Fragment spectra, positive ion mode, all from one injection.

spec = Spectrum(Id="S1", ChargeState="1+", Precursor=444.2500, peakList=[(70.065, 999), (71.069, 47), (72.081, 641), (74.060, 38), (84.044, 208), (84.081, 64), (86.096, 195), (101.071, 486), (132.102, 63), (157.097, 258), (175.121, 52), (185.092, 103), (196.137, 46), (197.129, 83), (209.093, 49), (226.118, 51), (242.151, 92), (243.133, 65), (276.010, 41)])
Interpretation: Low-mass fragments fit 101.071 C4H9N2O+, 72.081 C4H10N+, 70.065 C4H8N+. Possible markers: 70.065 (proline immonium). No formula scored well. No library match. Retention time: 122 s.

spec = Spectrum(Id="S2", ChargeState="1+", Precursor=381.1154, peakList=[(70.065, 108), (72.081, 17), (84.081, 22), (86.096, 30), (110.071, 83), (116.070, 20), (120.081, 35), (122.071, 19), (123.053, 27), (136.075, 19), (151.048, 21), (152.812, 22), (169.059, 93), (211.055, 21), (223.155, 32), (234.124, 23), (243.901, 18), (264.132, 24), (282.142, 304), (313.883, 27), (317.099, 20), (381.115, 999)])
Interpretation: Low-mass fragments fit 120.081 C8H10N+, 110.071 C5H8N3+, 70.065 C4H8N+. Possible markers: 110.071 (histidine immonium), 70.065 (proline immonium). No formula scored well. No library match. Retention time: 123 s.

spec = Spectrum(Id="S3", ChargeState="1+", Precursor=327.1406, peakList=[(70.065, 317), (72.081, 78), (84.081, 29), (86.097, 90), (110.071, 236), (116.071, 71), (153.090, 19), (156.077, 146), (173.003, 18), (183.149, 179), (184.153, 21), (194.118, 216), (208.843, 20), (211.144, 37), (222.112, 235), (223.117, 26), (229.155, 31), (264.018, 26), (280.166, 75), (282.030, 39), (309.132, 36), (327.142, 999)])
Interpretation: Mass differences fit H2O to 309.132. Low-mass fragments fit 156.077 C6H10N3O2+, 110.071 C5H8N3+, 70.065 C4H8N+. Possible markers: 110.071 (histidine immonium), 70.065 (proline immonium). No formula scored well. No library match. Retention time: 124 s.

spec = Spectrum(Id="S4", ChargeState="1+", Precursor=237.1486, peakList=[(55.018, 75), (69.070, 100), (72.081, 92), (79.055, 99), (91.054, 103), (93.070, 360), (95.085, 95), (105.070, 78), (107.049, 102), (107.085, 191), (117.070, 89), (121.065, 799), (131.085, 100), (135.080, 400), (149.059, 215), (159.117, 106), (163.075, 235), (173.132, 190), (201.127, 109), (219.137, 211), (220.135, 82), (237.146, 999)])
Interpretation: Mass differences fit H2O to 219.137, 2 H2O to 201.127, CH2O2 + H2O to 173.132. Low-mass fragments fit 121.065 C8H9O+, 107.085 C8H11+, 93.070 C7H9+. No formula scored well. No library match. Retention time: 118 s.

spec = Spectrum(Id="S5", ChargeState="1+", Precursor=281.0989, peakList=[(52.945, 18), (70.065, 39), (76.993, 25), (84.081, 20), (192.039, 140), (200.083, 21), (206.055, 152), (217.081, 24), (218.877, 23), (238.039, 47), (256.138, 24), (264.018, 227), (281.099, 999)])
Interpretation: Low-mass fragments fit 70.065 C4H8N+. Possible markers: 70.065 (proline immonium). No formula scored well. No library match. Retention time: 117 s.

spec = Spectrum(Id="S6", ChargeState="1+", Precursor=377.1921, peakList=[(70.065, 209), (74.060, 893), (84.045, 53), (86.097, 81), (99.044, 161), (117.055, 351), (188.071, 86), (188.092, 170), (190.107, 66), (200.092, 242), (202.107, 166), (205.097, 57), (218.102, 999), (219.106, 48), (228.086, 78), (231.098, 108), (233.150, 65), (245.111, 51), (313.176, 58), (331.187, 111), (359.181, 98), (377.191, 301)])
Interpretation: Mass differences fit CH2O2 to 331.187. Peaks explained: 218.102 C9H16NO5+, 200.092 C9H14NO4+, 117.055 C5H9O3+, 74.060 C3H8NO+. C16H29N2O8+; most likely C16H28N2O8 as [M+H]+. No structure assigned. Retention time: 125 s.

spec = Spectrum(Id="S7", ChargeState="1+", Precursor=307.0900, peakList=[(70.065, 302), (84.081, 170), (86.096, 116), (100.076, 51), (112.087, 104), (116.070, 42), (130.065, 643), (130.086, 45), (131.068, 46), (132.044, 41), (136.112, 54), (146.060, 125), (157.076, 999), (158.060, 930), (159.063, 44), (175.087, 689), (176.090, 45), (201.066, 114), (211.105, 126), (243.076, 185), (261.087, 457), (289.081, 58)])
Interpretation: Low-mass fragments fit 157.076 C10H9N2+, 130.065 C9H8N+, 70.065 C4H8N+. Possible markers: 130.065 (indole methylene), 70.065 (proline immonium). Candidate ion formulas, none certain: C18H15N2OS+, score 0.25. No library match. Retention time: 122 s.

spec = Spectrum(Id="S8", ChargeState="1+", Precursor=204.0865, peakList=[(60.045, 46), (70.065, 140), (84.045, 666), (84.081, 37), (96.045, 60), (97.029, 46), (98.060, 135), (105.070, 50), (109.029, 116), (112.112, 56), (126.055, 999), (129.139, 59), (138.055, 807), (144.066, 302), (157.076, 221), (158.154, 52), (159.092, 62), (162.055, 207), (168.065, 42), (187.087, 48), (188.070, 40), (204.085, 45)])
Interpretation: Mass differences fit C2H4O2 to 144.066. Assigned ions: 144.066 C6H10NO3+, 138.055 C7H8NO2+, 126.055 C6H8NO2+, 98.060 C5H8NO+, 84.045 C4H6NO+, 70.065 C4H8N+. Likely N-acetylglucosamine, CC(=O)NC1C(O)OC(CO)C(O)C1O or a close isomer (C8H15NO6, [M+H-H2O]+). Retention time: 123 s.
Structure candidates for C8H15NO6 [M+H-H2O]+, most likely first: N-acetylglucosamine, CC(=O)NC1C(O)OC(CO)C(O)C1O 44%; N-Acetyl-D-Mannosamine, CC(=O)NC(C=O)C(O)C(O)C(O)CO 5%; not listed 51%

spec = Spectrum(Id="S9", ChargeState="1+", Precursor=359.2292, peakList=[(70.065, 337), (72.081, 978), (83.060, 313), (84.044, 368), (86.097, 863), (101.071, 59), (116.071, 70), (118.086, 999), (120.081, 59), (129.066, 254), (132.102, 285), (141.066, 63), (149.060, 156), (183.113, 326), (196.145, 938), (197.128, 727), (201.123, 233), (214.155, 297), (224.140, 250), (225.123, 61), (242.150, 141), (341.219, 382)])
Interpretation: Mass differences fit H2O to 341.219. C16H31N4O5+; most likely C16H30N4O5 as [M+H]+. No structure assigned. This scan alone may not settle the call. Retention time: 122 s.
Structure candidates for C16H30N4O5 [M+H]+, most likely first: Gln-Val-Leu, CC(C)CC(NC(=O)C(NC(=O)C(N)CCC(N)=O)C(C)C)C(=O)O 14%; Gln-Val-Ile, CCC(C)C(NC(=O)C(NC(=O)C(N)CCC(N)=O)C(C)C)C(=O)O 8%; Gln-Leu-Val, CC(C)CC(NC(=O)C(N)CCC(N)=O)C(=O)NC(C(=O)O)C(C)C 4%; not listed 74%

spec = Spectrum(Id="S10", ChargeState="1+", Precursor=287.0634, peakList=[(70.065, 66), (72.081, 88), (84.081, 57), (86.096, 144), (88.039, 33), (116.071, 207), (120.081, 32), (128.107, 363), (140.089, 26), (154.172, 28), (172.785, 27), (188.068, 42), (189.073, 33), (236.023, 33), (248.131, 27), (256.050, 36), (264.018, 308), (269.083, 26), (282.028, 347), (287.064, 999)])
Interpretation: Low-mass fragments fit 116.071 C5H10NO2+, 86.096 C5H12N+, 72.081 C4H10N+. Possible markers: 86.096 (leucine or isoleucine immonium). No formula scored well. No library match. Retention time: 120 s.

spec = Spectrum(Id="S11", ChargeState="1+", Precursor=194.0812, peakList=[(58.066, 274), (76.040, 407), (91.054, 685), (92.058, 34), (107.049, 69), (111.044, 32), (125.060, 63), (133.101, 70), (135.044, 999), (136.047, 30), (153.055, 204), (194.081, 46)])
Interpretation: Main product ions: 135.044 C8H7O2+, 91.054 C7H7+, 76.040 C2H6NO2+. Likely Phenylacetylglycine, O=C(O)CNC(=O)Cc1ccccc1 (C10H11NO3, [M+H]+). Retention time: 124 s.
Structure candidates for C10H11NO3 [M+H]+, most likely first: Phenylacetylglycine, O=C(O)CNC(=O)Cc1ccccc1 89%; not listed 11%

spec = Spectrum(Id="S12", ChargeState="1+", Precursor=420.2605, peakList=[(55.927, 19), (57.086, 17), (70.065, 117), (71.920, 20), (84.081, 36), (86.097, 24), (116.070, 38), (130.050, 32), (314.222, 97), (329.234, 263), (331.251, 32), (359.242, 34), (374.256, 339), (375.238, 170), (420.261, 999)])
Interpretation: Mass differences fit CH2O2 to 374.256. Low-mass fragments fit 116.070 C5H10NO2+, 84.081 C5H10N+, 70.065 C4H8N+. Possible markers: 70.065 (proline immonium). No formula scored well. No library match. Retention time: 118 s.

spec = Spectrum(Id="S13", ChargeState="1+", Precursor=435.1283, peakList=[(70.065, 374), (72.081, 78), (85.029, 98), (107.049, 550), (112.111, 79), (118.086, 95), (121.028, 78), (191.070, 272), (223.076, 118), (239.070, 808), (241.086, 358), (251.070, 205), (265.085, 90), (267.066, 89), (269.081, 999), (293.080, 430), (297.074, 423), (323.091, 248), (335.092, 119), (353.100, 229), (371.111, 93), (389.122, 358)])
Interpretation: Low-mass fragments fit 107.049 C7H7O+, 85.029 C4H5O2+, 70.065 C4H8N+. Possible markers: 70.065 (proline immonium). Candidate ion formulas, none certain: C22H19N4O6+, score 0.13. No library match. Retention time: 122 s.

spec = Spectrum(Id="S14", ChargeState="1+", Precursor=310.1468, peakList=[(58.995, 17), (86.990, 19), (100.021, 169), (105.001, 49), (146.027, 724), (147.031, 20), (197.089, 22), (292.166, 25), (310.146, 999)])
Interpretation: Candidate ion formulas, none certain: C16H24NO3S+, score 0.87. Top candidate: [M+H]+ of C16H23NO3S. If C16H24NO3S+: fragment formulas: 146.027 C5H8NO2S+, 105.001 C3H5O2S+, 100.021 C4H6NS+. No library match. Retention time: 120 s.

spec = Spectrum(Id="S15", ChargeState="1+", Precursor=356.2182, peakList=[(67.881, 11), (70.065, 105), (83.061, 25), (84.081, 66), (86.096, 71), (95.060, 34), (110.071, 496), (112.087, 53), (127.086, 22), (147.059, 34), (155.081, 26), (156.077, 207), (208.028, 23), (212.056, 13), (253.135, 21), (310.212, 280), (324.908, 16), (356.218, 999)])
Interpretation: Mass differences fit CH2O2 to 310.212. Peaks explained: 310.212 C16H28N3O3+, 156.077 C6H10N3O2+, 110.071 C5H8N3+, 70.065 C4H8N+. C17H30N3O5+; most likely C17H29N3O5 as [M+H]+. No structure assigned. Class: Carboxylic acids and derivatives. Retention time: 122 s.

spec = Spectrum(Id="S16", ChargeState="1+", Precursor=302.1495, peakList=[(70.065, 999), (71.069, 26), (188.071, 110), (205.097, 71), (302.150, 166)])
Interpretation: Peaks explained: 205.097 C11H13N2O2+, 188.071 C11H10NO2+, 70.065 C4H8N+. [M+H]+ of C16H19N3O3; a weak lead is prolyltryptophan, O=C(O)C(Cc1c[nH]c2ccccc12)NC(=O)C1CCCN1 or something close to it. Class: Carboxylic acids and derivatives. Retention time: 124 s.
Structure candidates for C16H19N3O3 [M+H]+, most likely first: prolyltryptophan, O=C(O)C(Cc1c[nH]c2ccccc12)NC(=O)C1CCCN1 66%; not listed 34%

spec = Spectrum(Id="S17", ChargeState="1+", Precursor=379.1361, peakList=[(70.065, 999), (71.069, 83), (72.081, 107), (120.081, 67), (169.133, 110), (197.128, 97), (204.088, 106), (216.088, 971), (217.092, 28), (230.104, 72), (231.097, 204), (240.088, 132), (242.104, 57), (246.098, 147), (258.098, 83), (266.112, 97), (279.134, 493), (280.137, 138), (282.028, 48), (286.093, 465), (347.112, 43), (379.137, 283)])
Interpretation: C15H19N6O6+; most likely C15H18N6O6 as [M+H]+. No structure assigned. This scan alone may not settle the call. Retention time: 119 s.
Structure candidates for C15H18N6O6 [M+H]+, most likely first: COC(=O)NC(C(=O)O)C(O)Cc1c(C)nc2n(C)c3nc[nH]c3c(=O)n12 (in silico) 18%; not listed 82%

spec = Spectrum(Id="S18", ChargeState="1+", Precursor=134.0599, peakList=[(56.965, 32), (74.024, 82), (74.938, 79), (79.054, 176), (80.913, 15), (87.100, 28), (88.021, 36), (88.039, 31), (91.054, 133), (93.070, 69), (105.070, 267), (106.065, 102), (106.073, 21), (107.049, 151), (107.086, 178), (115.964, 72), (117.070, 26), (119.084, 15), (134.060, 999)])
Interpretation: Mass differences fit HCN to 107.049, CO to 106.065, HNCO to 91.054. Peaks explained: 107.049 C7H7O+, 106.065 C7H8N+, 91.054 C7H7+, 79.054 C6H7+. C8H8NO+; most likely C8H7NO as [M+H]+. No structure assigned. Retention time: 121 s.

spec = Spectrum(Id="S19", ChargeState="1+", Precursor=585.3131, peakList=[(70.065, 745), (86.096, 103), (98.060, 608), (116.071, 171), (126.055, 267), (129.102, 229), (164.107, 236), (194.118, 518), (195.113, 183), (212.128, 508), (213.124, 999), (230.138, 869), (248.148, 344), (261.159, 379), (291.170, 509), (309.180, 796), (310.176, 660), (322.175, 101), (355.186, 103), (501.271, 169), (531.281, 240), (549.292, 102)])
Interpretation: Mass differences fit 2 H2O to 549.292, 3 H2O to 531.281. Fragments: 230.138 C11H20NO4+, 213.124 C10H17N2O3+. C27H45N4O10+; most likely C27H44N4O10 as [M+H]+. No structure assigned. Retention time: 121 s.
Structure candidates for C27H44N4O10 [M+H]+, most likely first: CC(C)CC(NCC(=O)C(O)C(O)C(O)CO)C(=O)N1CCCC1C(=O)N1CCCC1C(=O)N1CCCC1C(=O)O (in silico) 11%; CCC(C)C(NCC(=O)C(O)C(O)C(O)CO)C(=O)N1CCCC1C(=O)N1CCCC1C(=O)N1CCCC1C(=O)O (in silico) 3%; not listed 86%

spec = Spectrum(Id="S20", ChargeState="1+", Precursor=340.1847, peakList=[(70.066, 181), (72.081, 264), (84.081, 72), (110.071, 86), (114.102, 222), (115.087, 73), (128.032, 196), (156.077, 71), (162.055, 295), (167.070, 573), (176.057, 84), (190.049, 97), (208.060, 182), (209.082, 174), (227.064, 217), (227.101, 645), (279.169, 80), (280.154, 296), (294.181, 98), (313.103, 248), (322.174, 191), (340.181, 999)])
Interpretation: Mass differences fit H2O to 322.174. Low-mass fragments fit 114.102 C5H12N3+, 72.081 C4H10N+, 70.066 C4H8N+. Possible markers: 70.066 (proline immonium). No formula scored well. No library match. Retention time: 118 s.

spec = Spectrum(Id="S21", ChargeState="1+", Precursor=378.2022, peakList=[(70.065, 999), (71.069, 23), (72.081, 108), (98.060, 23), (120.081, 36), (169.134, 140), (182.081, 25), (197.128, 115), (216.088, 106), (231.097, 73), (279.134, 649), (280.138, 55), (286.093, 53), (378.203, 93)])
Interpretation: Fragments: 279.134 C14H19N2O4+, 169.134 C9H17N2O+, 70.065 C4H8N+. [M+H]+ of C19H27N3O5; a weak lead is Val-Pro-Tyr, CC(C)C(N)C(=O)N1CCCC1C(=O)NC(Cc1ccc(O)cc1)C(=O)O or something close to it. Retention time: 117 s.
Structure candidates for C19H27N3O5 [M+H]+, most likely first: Val-Pro-Tyr, CC(C)C(N)C(=O)N1CCCC1C(=O)NC(Cc1ccc(O)cc1)C(=O)O 67%; not listed 33%

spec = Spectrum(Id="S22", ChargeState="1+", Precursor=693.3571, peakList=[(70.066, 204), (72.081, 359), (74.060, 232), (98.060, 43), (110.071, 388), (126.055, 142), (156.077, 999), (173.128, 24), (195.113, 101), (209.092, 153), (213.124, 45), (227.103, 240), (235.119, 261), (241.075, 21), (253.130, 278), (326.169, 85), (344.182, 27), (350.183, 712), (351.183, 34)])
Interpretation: Tentative composition C31H49N8O10+. Retention time: 123 s.

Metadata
Species: Homo sapiens
Mass spectrometer: Q Exactive
Preparation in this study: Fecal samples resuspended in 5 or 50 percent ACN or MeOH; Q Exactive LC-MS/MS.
Sample: material: feces; extract: 5% acetonitrile
Data set: Fecal characterization test dataset
Tags: feces
Accession: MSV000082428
